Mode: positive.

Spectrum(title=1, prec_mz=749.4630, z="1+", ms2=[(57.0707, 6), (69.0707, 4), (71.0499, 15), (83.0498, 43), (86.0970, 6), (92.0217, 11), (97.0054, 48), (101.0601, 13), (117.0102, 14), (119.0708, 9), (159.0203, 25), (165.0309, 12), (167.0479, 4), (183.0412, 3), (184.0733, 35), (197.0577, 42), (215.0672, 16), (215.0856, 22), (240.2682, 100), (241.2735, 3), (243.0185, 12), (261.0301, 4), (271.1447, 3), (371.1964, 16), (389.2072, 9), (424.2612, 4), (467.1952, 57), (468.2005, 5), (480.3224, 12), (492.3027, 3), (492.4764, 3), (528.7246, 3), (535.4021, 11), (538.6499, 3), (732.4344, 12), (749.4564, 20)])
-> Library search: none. Formula: undetermined. Fragments with one fitting formula: 119.0708 C5H11O3+, 101.0601 C5H9O2+, 86.0970 C5H12N+, 83.0498 C5H7O+, 71.0499 C4H7O+. Retention 533 s.

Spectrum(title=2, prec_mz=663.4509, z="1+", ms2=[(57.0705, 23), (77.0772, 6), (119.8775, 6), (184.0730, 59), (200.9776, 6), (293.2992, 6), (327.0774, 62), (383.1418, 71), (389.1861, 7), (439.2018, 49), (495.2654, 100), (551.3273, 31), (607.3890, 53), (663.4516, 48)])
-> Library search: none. Formula: undetermined. Neutral losses: C4H8 to 607.3890. Fragments with one fitting formula: 57.0705 C4H9+. Retention 740 s.

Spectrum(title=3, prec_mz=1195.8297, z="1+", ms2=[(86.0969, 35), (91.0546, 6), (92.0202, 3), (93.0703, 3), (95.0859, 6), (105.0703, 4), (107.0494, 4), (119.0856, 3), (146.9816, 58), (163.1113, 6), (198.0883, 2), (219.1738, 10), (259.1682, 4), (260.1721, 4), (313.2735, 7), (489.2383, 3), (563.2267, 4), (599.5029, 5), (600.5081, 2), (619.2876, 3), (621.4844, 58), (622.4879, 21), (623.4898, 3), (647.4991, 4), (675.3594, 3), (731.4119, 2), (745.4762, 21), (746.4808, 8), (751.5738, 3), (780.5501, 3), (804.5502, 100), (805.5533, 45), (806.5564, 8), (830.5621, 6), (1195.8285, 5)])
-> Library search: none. Formula: undetermined. Fragments with one fitting formula: 95.0859 C7H11+, 91.0546 C7H7+, 86.0969 C5H12N+. Retention 830 s.

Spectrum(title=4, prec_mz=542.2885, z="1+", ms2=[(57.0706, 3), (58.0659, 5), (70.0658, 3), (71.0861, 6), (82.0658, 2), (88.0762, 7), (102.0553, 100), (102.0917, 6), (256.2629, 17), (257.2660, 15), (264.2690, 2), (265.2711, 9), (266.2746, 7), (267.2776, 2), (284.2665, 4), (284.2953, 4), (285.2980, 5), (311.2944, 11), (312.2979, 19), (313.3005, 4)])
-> Best ion formula, uncertain: C27H45NO8P+. Another ion of the same compound would help confirm this. Retention 876 s.
Peaks:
58.0659 C3H8N+
71.0861 C5H11+
88.0762 C4H10NO+
102.0553 C4H8NO2+
102.0917 C5H12NO+
311.2944 C20H39O2+

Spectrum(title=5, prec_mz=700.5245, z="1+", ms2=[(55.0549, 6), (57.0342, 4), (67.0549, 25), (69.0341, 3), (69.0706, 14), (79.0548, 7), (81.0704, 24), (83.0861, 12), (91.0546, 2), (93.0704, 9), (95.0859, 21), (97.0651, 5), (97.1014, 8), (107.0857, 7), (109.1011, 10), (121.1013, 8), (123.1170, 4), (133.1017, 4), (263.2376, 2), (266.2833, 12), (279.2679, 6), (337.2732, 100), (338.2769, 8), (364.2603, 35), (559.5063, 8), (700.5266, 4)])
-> Composition C39H75NO7P+; not identified further. Retention 886 s.

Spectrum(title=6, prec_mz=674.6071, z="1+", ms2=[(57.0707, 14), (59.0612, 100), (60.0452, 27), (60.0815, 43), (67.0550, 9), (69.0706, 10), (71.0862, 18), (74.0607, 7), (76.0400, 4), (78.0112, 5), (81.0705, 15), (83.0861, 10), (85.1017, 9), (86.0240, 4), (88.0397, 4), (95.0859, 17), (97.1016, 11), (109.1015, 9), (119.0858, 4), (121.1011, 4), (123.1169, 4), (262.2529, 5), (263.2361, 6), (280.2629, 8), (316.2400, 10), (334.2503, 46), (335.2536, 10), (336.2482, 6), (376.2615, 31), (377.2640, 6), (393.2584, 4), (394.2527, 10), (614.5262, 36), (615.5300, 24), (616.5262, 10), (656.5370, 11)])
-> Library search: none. Formula: undetermined. Fragments with one fitting formula: 109.1015 C8H13+, 97.1016 C7H13+, 95.0859 C7H11+, 85.1017 C6H13+, 83.0861 C6H11+, 81.0705 C6H9+, 74.0607 C3H8NO+, 71.0862 C5H11+, 69.0706 C5H9+, 67.0550 C5H7+, 60.0815 C3H10N+, 60.0452 C2H6NO+. Retention 977 s.

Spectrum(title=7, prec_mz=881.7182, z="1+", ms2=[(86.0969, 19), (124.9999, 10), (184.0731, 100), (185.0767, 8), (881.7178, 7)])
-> Probably PC O-44:4, C52H98NO7P, as [M+H]+. The selected precursor is its M+1 isotope peak. Retention 984 s.

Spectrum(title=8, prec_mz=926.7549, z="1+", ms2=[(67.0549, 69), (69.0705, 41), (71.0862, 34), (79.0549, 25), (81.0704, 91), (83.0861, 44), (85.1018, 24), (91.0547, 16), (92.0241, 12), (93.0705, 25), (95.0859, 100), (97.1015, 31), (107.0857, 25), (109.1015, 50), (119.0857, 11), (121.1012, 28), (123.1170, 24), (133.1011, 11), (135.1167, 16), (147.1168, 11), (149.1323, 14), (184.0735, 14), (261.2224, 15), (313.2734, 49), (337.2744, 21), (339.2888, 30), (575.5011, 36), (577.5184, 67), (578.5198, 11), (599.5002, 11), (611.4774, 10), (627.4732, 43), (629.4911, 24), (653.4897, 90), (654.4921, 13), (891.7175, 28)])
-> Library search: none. Formula: undetermined. Fragments with one fitting formula: 147.1168 C11H15+, 135.1167 C10H15+, 133.1011 C10H13+, 123.1170 C9H15+, 121.1012 C9H13+, 119.0857 C9H11+, 109.1015 C8H13+, 107.0857 C8H11+, 97.1015 C7H13+, 95.0859 C7H11+, 93.0705 C7H9+, 92.0241 C4H2N3+, 91.0547 C7H7+, 85.1018 C6H13+, 83.0861 C6H11+, 81.0704 C6H9+, 79.0549 C6H7+, 71.0862 C5H11+, 69.0705 C5H9+, 67.0549 C5H7+. Retention 1034 s.

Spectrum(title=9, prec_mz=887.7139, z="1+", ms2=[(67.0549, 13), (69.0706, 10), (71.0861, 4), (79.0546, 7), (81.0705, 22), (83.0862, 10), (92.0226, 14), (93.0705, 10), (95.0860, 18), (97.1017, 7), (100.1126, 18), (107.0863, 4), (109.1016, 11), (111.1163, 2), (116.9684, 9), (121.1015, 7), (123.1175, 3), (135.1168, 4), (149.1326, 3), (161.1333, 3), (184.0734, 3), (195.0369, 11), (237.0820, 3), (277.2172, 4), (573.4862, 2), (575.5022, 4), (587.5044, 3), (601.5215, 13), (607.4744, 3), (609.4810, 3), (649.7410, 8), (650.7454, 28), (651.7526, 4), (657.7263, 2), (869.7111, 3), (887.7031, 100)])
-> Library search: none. Formula: undetermined. Fragments with one fitting formula: 161.1333 C12H17+, 149.1326 C11H17+, 135.1168 C10H15+, 123.1175 C9H15+, 121.1015 C9H13+, 109.1016 C8H13+, 107.0863 C8H11+, 100.1126 C6H14N+, 97.1017 C7H13+, 95.0860 C7H11+, 93.0705 C7H9+, 83.0862 C6H11+, 81.0705 C6H9+, 79.0546 C6H7+, 71.0861 C5H11+, 69.0706 C5H9+, 67.0549 C5H7+. Retention 1072 s.

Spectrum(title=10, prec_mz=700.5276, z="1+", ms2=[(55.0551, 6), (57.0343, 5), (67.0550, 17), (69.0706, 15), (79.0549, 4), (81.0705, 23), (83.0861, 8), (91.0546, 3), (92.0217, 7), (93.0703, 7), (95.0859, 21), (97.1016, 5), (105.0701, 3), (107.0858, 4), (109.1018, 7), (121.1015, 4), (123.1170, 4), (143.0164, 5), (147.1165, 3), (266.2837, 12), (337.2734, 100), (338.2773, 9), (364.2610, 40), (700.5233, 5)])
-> Composition C39H75NO7P+; not identified further. Class: Glycerophospholipids. Retention 1130 s.
Peaks:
55.0551 C4H7+
57.0343 C3H5O+
67.0550 C5H7+
69.0706 C5H9+
81.0705 C6H9+
83.0861 C6H11+
93.0703 C7H9+
95.0859 C7H11+
97.1016 C7H13+
107.0858 C8H11+
109.1018 C8H13+
121.1015 C9H13+
123.1170 C9H15+
364.2610 C18H39NO4P+
700.5233 C39H75NO7P+ (precursor)

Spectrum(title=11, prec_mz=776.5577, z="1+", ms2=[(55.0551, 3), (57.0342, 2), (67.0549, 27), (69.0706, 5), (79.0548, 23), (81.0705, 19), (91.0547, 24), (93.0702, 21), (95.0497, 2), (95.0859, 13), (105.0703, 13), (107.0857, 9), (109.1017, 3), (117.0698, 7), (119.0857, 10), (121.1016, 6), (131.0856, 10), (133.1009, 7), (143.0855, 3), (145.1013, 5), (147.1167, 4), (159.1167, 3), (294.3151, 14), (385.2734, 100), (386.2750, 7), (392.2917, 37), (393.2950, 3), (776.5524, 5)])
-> Best ion formula, uncertain: C45H79NO7P+. Class: Glycerophospholipids. Retention 1136 s.
Peaks:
67.0549 C5H7+
69.0706 C5H9+
79.0548 C6H7+
81.0705 C6H9+
91.0547 C7H7+
93.0702 C7H9+
95.0859 C7H11+
105.0703 C8H9+
107.0857 C8H11+
117.0698 C9H9+
119.0857 C9H11+
121.1016 C9H13+
131.0856 C10H11+
133.1009 C10H13+
145.1013 C11H13+
147.1167 C11H15+
385.2734 C18H42O6P+
776.5524 C45H79NO7P+ (precursor)

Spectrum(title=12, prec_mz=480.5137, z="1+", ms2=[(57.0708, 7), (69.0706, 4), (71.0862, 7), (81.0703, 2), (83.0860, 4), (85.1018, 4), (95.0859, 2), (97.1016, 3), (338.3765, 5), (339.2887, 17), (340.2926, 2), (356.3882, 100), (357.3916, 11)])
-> Best ion formula, uncertain: C32H66NO+. Retention 1142 s.

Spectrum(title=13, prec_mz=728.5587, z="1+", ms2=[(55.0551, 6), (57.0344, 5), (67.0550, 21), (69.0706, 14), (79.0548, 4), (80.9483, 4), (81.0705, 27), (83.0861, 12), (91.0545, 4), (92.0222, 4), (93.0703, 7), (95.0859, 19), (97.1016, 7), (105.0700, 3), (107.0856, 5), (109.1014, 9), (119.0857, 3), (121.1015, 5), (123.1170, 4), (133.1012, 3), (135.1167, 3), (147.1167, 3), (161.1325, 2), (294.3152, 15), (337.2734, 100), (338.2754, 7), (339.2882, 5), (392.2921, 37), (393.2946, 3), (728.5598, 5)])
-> Composition C41H79NO7P+; not identified further. Class: Glycerophospholipids. Retention 1148 s.
Peaks:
55.0551 C4H7+
57.0344 C3H5O+
67.0550 C5H7+
69.0706 C5H9+
79.0548 C6H7+
81.0705 C6H9+
83.0861 C6H11+
93.0703 C7H9+
95.0859 C7H11+
97.1016 C7H13+
107.0856 C8H11+
109.1014 C8H13+
121.1015 C9H13+
123.1170 C9H15+
392.2921 C24H40O4+•
728.5598 C41H79NO7P+ (precursor)

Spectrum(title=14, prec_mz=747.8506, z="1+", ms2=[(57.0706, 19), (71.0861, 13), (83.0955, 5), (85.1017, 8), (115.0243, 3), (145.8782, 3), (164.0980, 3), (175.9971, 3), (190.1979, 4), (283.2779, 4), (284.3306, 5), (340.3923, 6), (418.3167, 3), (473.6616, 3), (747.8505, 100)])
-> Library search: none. Formula: undetermined. Fragments with one fitting formula: 85.1017 C6H13+, 71.0861 C5H11+, 57.0706 C4H9+. Retention 1204 s.

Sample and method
Organism or sample type: Homo sapiens
Instrument: Q-Exactive MS
Study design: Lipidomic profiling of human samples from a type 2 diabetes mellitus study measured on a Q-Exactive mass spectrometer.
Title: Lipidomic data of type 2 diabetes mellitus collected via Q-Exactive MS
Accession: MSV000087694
